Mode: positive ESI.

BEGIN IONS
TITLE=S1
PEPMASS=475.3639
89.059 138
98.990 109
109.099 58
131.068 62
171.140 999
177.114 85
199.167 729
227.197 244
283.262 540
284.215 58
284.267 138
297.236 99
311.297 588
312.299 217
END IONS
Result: Tentative composition C26H51O7+. A better scan would help confirm this. RT = 472 s

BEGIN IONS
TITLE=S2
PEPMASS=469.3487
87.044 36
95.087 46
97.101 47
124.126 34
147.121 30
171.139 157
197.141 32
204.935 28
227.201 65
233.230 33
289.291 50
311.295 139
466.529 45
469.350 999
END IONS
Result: Small ions: 97.101 C7H13+, 87.044 C4H7O2+. RT = 472 s

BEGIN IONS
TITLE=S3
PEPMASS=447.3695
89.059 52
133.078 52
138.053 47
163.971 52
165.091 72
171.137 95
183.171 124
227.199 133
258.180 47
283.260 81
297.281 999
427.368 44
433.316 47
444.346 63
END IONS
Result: Small ions: 165.091 C10H13O2+, 89.059 C4H9O2+. RT = 472 s

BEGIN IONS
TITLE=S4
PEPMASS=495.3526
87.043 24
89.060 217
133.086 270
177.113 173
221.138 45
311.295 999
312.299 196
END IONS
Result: Formula candidates: C25H51O9+ (51% of fragment height). If right, neutral C25H50O9, [M+H]+. Assuming C25H51O9+: assigned ions: 311.295 C20H39O2+, 221.138 C10H21O5+, 89.060 C4H9O2+. RT = 473 s

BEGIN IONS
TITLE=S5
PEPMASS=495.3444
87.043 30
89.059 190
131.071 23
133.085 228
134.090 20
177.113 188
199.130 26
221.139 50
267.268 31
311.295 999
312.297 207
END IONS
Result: The ion is C30H48NaO4+. Another ion of the same compound would help confirm this. RT = 473 s

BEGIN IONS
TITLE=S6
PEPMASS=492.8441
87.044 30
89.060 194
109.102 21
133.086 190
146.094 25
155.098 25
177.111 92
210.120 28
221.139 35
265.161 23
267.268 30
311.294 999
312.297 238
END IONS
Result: Small ions: 89.060 C4H9O2+. Possible markers: 89.060 (polyethylene glycol unit). RT = 474 s

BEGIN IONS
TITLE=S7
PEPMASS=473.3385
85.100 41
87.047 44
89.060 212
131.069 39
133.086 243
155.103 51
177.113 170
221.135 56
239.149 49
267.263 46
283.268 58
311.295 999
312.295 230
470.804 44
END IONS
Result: Tentative composition C31H46NaO2+. A better scan would help confirm this. RT = 476 s

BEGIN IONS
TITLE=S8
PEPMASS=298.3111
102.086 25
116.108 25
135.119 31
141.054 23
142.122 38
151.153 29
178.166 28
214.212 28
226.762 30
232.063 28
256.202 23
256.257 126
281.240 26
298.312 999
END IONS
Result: Small ions: 142.122 C8H16NO+. RT = 476 s

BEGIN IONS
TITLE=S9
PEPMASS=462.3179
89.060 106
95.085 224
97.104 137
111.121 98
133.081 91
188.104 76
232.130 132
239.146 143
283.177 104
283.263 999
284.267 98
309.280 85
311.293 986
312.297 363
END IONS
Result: Small ions: 95.085 C7H11+. RT = 476 s

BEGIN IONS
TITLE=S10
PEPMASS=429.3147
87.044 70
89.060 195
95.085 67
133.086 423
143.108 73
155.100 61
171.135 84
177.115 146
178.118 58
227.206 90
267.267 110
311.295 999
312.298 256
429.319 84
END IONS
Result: Small ions: 89.060 C4H9O2+, 87.044 C4H7O2+. Possible markers: 89.060 (polyethylene glycol unit). RT = 477 s

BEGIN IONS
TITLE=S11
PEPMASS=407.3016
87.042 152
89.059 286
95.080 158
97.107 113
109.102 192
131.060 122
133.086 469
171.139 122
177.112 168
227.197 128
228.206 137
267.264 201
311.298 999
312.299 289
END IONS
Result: Tentative composition C21H43O7+. A better scan would help confirm this. Much of the strong signal is not assigned to this ion. RT = 478 s

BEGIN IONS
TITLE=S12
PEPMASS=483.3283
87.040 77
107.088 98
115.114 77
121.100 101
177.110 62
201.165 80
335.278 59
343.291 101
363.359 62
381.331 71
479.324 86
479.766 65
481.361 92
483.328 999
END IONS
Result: Tentative composition C25H48NaO7+. Another ion of the same compound would help confirm this. RT = 479 s

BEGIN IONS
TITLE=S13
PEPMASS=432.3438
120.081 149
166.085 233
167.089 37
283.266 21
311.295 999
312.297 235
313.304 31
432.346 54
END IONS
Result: Tentative composition C25H47NNaO3+. Another ion of the same compound would help confirm this. RT = 480 s

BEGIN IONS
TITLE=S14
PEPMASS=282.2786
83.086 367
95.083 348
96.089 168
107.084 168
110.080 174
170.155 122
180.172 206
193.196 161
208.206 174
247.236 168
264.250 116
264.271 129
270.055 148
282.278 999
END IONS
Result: The ion is C18H36NO+. A better scan would help confirm this. RT = 480 s

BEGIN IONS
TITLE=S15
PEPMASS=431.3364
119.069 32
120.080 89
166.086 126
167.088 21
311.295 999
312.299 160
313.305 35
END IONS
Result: Tentatively 2-[2-(2-octadecanoyloxyethoxy)ethoxy]acetic acid, CCCCCCCCCCCCCCCCCC(=O)OCCOCCOCC(=O)O or a related isomer (C24H46O6, [M+H]+). (p = 0.64). RT = 481 s.
Peaks: 311.295 C20H39O2+
Ranked candidates for C24H46O6 [M+H]+: 2-[2-(2-octadecanoyloxyethoxy)ethoxy]acetic acid, CCCCCCCCCCCCCCCCCC(=O)OCCOCCOCC(=O)O: 64%; Sorbitan stearate, CCCCCCCCCCCCCCCCCC(=O)OCC(O)C1OCC(O)C1O: 13%; other: 23%

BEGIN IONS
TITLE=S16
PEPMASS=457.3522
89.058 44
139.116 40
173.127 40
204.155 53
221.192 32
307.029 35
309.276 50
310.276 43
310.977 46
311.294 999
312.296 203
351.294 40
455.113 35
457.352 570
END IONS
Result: Tentative composition C26H49O6+. A better scan would help confirm this. (p = 0.88). RT = 483 s.
Peaks: 457.352 C26H49O6+ (precursor); 311.294 C20H39O2+

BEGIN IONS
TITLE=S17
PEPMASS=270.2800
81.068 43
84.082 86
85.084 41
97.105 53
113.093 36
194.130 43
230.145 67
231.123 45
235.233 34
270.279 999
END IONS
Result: Tentative composition C17H36NO+. A better scan would help confirm this. RT = 486 s

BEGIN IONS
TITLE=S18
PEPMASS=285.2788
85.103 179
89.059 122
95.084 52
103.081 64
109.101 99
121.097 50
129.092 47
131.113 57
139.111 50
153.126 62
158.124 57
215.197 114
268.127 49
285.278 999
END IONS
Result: Likely formula C18H36O2 ([M+H]+, ion C18H37O2+). RT = 489 s

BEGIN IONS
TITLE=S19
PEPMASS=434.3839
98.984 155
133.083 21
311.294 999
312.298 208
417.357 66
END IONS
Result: The ion is C24H52NO5+. Much of the strong signal is not assigned to this ion. RT = 491 s

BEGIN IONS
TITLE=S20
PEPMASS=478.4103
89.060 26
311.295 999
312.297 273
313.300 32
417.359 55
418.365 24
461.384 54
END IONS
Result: The ion is C26H56NO6+. Much of the strong signal is not assigned to this ion. RT = 491 s

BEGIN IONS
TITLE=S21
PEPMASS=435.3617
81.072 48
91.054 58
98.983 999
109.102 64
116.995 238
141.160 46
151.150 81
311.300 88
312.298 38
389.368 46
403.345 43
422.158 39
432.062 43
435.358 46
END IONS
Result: [M+H]+ of C24H51O4P; best candidate, uncertain: Tris(2-ethylhexyl)phosphate, CCCCC(CC)COP(=O)(OCC(CC)CCCC)OCC(CC)CCCC. (p = 0.62). RT = 495 s.
Peaks: 435.358 C24H52O4P+ (precursor); 109.102 C8H13+; 98.983 H4O4P+; 91.054 C7H7+
Ranked candidates for C24H51O4P [M+H]+: Tris(2-ethylhexyl)phosphate, CCCCC(CC)COP(=O)(OCC(CC)CCCC)OCC(CC)CCCC: 62%; dodecyl dihexyl phosphate, CCCCCCCCCCCCOP(=O)(OCCCCCC)OCCCCCC: 5%; other: 33%

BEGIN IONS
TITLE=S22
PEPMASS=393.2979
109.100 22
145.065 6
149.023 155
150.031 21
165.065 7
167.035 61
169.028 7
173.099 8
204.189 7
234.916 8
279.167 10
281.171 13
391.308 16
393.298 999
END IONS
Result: Tentative composition C22H42NaO4+. A better scan would help confirm this. RT = 500 s

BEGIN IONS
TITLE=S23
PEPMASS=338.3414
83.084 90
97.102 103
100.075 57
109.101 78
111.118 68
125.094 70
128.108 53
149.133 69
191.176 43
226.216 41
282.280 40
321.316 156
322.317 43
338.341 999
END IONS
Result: The ion is C22H44NO+. RT = 500 s

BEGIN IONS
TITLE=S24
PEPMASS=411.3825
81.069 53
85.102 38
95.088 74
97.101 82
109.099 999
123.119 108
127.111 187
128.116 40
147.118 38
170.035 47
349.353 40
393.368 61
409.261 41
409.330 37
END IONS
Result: The ion is C26H51O3+. A better scan would help confirm this. Much of the strong signal is not assigned to this ion. RT = 501 s

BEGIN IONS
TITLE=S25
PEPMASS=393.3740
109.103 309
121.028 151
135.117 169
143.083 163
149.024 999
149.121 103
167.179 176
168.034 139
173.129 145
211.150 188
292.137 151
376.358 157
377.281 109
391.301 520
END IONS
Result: Tentative composition C26H49O2+. A better scan would help confirm this. RT = 502 s

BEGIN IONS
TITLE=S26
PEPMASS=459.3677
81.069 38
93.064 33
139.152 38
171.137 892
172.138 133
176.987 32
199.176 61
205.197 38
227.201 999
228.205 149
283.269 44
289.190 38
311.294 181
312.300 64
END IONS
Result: Tentative composition C26H51O6+. A better scan would help confirm this. (p = 0.76). RT = 504 s.
Peaks: 311.294 C20H39O2+; 227.201 C14H27O2+; 171.137 C10H19O2+
Ranked candidates for C26H50O6 [M+H]+: 2-[2-[2-(2-ethylhexanoyloxy)ethoxy]ethoxy]ethyl dodecanoate, CCCCCCCCCCCC(=O)OCCOCCOCCOC(=O)C(CC)CCCC: 10%; 2-[2-(2-octanoyloxyethoxy)ethoxy]ethyl dodecanoate, CCCCCCCCCCCC(=O)OCCOCCOCCOC(=O)CCCCCCC: 6%; other: 84%

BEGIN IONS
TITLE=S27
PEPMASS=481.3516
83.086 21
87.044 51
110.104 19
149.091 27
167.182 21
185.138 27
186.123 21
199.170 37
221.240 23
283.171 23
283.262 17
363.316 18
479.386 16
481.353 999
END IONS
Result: Small ions: 149.091 C5H13N2O3+, 87.044 C4H7O2+. RT = 504 s

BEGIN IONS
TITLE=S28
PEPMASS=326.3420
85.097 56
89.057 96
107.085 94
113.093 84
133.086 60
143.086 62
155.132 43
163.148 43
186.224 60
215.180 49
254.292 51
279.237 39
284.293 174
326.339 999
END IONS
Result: Tentative composition C21H44NO+. RT = 506 s

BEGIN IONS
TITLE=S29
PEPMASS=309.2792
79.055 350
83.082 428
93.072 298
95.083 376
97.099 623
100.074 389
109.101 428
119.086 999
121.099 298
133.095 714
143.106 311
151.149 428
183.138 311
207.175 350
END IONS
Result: Probably FA 18:2 ethyl ester, C20H36O2, as [M+H]+. RT = 506 s

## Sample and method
Organism or sample type: Homo sapiens
Instrument: maXis impact HD
Preparation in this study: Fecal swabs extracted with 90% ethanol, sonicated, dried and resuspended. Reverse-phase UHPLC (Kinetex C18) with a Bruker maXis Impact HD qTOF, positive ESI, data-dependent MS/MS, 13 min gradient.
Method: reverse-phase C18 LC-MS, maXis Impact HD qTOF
Extract: 90% ethanol-water
Material: stool (fecal swab)
Dataset: American Gut Phase 1 - Metabolomics
